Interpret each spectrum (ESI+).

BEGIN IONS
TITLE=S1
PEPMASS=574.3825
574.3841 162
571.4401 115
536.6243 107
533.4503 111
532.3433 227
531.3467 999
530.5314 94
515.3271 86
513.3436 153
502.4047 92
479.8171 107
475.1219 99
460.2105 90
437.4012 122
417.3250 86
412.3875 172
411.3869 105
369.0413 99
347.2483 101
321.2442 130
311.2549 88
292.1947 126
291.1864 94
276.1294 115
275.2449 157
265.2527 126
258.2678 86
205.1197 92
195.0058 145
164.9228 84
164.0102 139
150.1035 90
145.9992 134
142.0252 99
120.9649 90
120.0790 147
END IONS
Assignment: Best ion formula, uncertain: C28H58NNaO7P+. Another ion of the same compound would help confirm this. Observed at 521 s.

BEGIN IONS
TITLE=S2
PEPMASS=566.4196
564.5989 81
510.5557 78
508.5680 89
498.3723 79 C28H53NO4P+
459.3799 72
426.4045 409
425.4750 121
425.4003 999 C27H53O3+
395.3986 102
394.4033 212 C26H52NO+
349.3446 95 C24H45O+
349.2480 104 C18H38O4P+
313.3383 76
312.3220 75
304.9298 72
301.1581 90
300.3038 78
286.3195 104
284.3016 76
283.2770 78
281.1879 99
279.2201 98
271.2498 112
270.2816 101
260.1691 84
239.1188 86
237.0639 72
209.1363 104
199.1486 76 C15H19+
184.0733 112 C5H15NO4P+
173.0239 76
171.1766 107
145.1240 86
142.0278 148
118.0986 99
103.0739 108
END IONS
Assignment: Best ion formula, uncertain: C29H61NO7P+. Likely class: Glycerophospholipids. Observed at 558 s.

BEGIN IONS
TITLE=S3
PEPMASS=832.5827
832.5895 76 C48H83NO8P+ (precursor)
830.6964 38
829.6817 59
811.6929 30
774.5842 32
774.5011 47 C44H73NO8P+
773.5081 62 C45H74O8P+
767.3726 30
691.5925 30
687.5890 30
678.2545 29
649.5157 48
576.5004 37
575.5103 129
492.3867 30
477.3089 42
433.3042 38
430.2601 38
417.3297 30
389.1615 29
363.2908 29
360.7531 32
341.1199 33
313.2780 41
312.2803 41
283.8294 38
282.2810 29
233.2234 29
185.0760 116
184.2164 37
184.0741 999 C5H15NO4P+
166.0764 35
158.9613 39
155.1525 31
124.9967 48
123.9389 35
END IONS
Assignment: Likely formula C48H82NO8P ([M+H]+, ion C48H83NO8P+). Likely class: Glycerophospholipids. Observed at 535 s.

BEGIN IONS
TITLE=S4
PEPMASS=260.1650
260.1635 672 C16H22NO2+ (precursor)
243.8570 43
232.0620 53
211.0868 37
203.1233 42
195.0686 36
190.0879 65
190.0322 48
189.0780 70
188.0736 197
187.0626 46
186.0606 41
181.0892 37
177.1124 39
176.0954 37
176.0648 240
176.0373 37
175.0630 999 C10H9NO2+•
174.0492 37
172.1166 44
170.2078 43
162.0587 34
161.0480 51
160.0833 38
153.0770 40
149.0752 46
148.0651 45
147.0674 173 C9H9NO+•
146.0595 101 C9H8NO+
144.0770 44
130.0649 42 C9H8N+
129.0655 40
127.0136 46
117.0532 34
79.9345 37
48.9652 48
END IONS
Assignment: Tentatively 2-heptyl-3-hydroxy-4(1H)-Quinolone, CCCCCCCc1nc2ccccc2c(O)c1O or a related isomer (C16H21NO2, [M+H]+). This scan alone may not settle the call. Observed at 522 s.
Chance of each structure for C16H21NO2 [M+H]+: 2-heptyl-3-hydroxy-4(1H)-Quinolone, CCCCCCCc1nc2ccccc2c(O)c1O, p=0.37; other, p=0.63

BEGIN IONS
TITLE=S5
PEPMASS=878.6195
861.5989 139
860.6109 292 C46H86NO13+
753.7994 147
699.5541 273 C44H75O6+
698.5526 273 C40H76NO8+
605.5532 176 C39H73O4+
604.5457 174 C39H72O4+•
603.5320 114 C39H71O4+
537.5062 670
536.5837 126
536.5041 999 C34H66NO3+
521.5102 116
520.5082 240 C34H66NO2+
519.5828 176 C37H75+
519.5019 232
518.4935 560 C34H64NO2+
506.4912 126 C33H64NO2+
472.3667 122 C34H48O+•
471.3434 122 C30H47O4+
469.2656 126 C21H41O11+
468.8566 155
445.2775 110 C23H41O8+
434.3827 161 C24H52NO5+
341.3035 151 C21H41O3+
282.2870 168
265.2740 136
264.2722 348
258.9331 141
258.1692 159 C13H24NO4+
252.2628 110
251.1528 126 C14H21NO3+•
248.2536 116
247.2435 110
241.1519 110
228.8395 141
185.0942 116
END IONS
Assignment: Best ion formula, uncertain: C46H88NO14+. The call may need more than this one scan. Observed at 549 s.

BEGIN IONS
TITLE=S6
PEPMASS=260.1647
260.1646 890 C16H22NO2+ (precursor)
232.1345 47 C14H18NO2+
225.0422 35
215.1433 37
200.0804 48
189.0763 131
188.1133 40
188.0711 226 C11H10NO2+
186.0506 41
177.0806 46
176.0669 133
176.0398 34
175.0943 84
175.0633 999 C10H9NO2+•
174.0543 41 C10H8NO2+
162.1015 42
162.0538 43 C9H8NO2+
159.0963 44
152.9662 39
148.0672 46
147.0682 263 C9H9NO+•
146.0808 36
146.0604 169 C9H8NO+
145.9991 33
133.0537 70
131.0687 41
130.0651 75 C9H8N+
129.0557 39
122.8655 55
119.0595 38
115.0553 44
110.0597 33
107.0609 42
104.0499 44 C7H6N+
84.1069 32
66.9401 35
END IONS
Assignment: Likely formula C16H21NO2 ([M+H]+, ion C16H22NO2+). This scan alone may not settle the call. Observed at 552 s.
Chance of each structure for C16H21NO2 [M+H]+: 2-heptyl-3-hydroxy-4(1H)-Quinolone, CCCCCCCc1nc2ccccc2c(O)c1O, p=0.17; other, p=0.83

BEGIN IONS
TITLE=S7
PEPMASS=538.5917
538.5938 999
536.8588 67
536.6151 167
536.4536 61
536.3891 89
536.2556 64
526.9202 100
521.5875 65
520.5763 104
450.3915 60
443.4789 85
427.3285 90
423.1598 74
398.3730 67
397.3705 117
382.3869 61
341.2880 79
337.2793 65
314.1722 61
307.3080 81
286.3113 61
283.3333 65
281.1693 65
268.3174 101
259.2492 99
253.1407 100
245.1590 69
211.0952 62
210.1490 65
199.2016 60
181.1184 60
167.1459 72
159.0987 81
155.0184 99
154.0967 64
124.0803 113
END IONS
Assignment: Best ion formula, uncertain: C36H76NO+. This scan alone may not settle the call. Observed at 527 s.

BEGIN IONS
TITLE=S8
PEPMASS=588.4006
585.6098 181
585.3405 151
570.5794 141
548.3793 111
546.3637 246
545.4275 116
545.3557 999 C27H55NaO7P+
538.8000 118
535.0968 169
528.4559 132
528.3588 114
528.1443 139
527.3499 403 C27H53NaO6P+
478.3858 121
426.3966 162
402.3322 130
377.2698 111
343.0938 123
332.2205 109
249.1122 153 C14H17O4+
221.1116 137
213.0754 359
211.0608 130
195.1324 139
194.9974 141
193.0499 127 C10H9O4+
177.9996 114
177.0541 148 C10H9O3+
172.1061 176
167.0690 151 C9H11O3+
157.0870 114
155.0112 134
153.0057 134
124.0848 123
121.0655 174 C8H9O+
120.9649 114
END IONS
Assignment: A weak lead: PE O-24:0, C29H60NO7P, [M+Na]+. This scan alone may not settle the call. Observed at 561 s.

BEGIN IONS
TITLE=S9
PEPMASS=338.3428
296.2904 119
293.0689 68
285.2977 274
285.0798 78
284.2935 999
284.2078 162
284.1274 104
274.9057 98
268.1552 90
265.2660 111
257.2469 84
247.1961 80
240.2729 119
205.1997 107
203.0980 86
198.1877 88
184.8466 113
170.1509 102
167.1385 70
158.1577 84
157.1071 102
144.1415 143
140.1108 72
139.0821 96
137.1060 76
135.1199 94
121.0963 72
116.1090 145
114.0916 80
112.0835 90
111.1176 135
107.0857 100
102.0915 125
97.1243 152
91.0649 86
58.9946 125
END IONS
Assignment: Best ion formula, uncertain: C22H44NO+. Much of the strong signal is not assigned to this ion. Observed at 554 s.

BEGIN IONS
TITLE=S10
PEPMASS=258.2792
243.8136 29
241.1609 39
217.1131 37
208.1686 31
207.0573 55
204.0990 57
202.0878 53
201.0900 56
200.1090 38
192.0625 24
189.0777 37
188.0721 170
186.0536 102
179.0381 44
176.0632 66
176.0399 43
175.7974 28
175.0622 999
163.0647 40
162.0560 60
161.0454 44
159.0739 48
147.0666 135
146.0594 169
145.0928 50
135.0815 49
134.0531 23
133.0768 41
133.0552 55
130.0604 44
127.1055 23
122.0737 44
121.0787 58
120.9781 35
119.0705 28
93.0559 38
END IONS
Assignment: Best ion formula, uncertain: C16H36NO+. Much of the strong signal is not assigned to this ion. Observed at 523 s.

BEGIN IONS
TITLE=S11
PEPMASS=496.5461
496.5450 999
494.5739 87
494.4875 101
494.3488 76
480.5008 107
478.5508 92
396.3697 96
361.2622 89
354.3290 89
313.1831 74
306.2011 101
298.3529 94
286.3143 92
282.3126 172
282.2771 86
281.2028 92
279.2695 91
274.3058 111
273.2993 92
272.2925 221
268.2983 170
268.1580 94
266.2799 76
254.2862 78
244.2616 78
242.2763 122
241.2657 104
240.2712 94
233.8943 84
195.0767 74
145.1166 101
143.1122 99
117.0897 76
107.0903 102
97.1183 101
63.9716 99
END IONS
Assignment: Best ion formula, uncertain: C33H70NO+. Observed at 553 s.

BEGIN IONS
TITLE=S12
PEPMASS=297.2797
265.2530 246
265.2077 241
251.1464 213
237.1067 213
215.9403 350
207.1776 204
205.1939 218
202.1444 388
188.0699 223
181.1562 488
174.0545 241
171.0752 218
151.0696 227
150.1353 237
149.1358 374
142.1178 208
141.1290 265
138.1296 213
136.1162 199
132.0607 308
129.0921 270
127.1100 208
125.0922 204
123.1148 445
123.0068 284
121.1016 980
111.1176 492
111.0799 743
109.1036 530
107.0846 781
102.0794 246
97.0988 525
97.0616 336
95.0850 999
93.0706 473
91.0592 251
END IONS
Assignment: Ion formula C19H37O2+; adduct and structure open. Much of the strong signal is not assigned to this ion. Observed at 558 s.

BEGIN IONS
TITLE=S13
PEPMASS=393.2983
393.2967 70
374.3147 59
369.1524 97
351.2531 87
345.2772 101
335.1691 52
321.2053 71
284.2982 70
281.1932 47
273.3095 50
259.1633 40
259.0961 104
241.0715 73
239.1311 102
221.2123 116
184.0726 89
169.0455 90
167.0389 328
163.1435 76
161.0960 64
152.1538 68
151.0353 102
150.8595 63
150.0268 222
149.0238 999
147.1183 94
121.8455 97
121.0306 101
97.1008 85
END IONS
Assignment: Best ion formula, uncertain: C22H42NaO4+. This scan alone may not settle the call. Observed at 539 s.

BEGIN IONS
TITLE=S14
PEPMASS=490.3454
488.4772 52
488.4174 52
473.3263 78
447.3010 73 C29H39N2O2+
443.3120 68
420.2418 67
418.2600 105
417.2560 403 C27H33N2O2+
391.2893 62
384.3295 64
374.3029 51 C24H40NO2+
364.7771 50
363.1935 57
362.1976 356
361.2503 52
361.1925 999 C23H25N2O2+
354.2470 52
335.7405 59
322.3069 60
320.3045 73 C20H38N3+
306.1562 89
306.1327 105
305.2525 60
305.1294 266 C19H17N2O2+
276.7873 58
275.2088 54
275.1066 54 C19H15O2+
249.0683 72
226.9548 58
221.0703 56 C14H9N2O+
221.0407 73
217.1922 56 C11H25N2O2+
167.1487 54
158.9912 80
139.1476 59 C10H19+
135.1195 81
END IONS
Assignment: Best ion formula, uncertain: C31H44N3O2+. This scan alone may not settle the call. Observed at 541 s.

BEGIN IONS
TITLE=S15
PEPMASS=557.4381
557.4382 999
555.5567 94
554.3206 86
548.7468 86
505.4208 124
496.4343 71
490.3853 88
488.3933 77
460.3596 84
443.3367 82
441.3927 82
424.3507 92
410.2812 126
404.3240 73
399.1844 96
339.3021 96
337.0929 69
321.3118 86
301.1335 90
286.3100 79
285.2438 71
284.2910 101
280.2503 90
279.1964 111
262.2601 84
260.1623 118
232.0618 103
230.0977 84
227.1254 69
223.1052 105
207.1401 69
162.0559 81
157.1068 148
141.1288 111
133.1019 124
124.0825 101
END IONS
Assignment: Best ion formula, uncertain: C30H62NaO7+. Another ion of the same compound would help confirm this. Observed at 553 s.

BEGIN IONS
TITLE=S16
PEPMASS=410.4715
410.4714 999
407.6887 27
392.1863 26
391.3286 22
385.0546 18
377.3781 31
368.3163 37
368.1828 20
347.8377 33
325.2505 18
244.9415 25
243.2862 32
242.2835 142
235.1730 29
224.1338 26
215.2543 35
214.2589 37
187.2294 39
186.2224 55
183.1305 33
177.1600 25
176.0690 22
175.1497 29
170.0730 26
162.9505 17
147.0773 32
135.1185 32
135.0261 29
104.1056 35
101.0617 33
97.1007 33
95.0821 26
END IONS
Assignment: Best ion formula, uncertain: C28H60N+. Observed at 525 s.

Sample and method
Source given for the study: Pseudomonas aeruginosa group
Instrument: maXis
Material: sputum culture in artificial CF medium
Health: cystic fibrosis
Setting: pH 6
Title: WinCF pH Experiments
Tags: cystic fibrosis
